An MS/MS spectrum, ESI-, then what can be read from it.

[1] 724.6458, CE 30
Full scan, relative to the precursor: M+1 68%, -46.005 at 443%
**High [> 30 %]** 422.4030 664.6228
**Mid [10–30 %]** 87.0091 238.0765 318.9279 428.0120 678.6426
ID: Composition C44H86NO6-; not identified further. A better scan would help confirm this. Elutes at 19.1 min.

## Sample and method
Species: Caenorhabditis elegans
Instrument: Thermo Orbitrap ID-X Tribrid
Preparation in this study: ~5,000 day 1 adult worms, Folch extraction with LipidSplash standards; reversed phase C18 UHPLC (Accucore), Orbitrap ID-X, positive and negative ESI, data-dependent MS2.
This injection: medium: NGM plates with OP50, 51 mM NaCl; genotype: wild type; time: day 1 adult; material: whole worms (day 1 adults); method: negative mode lipidomics, C18
Study: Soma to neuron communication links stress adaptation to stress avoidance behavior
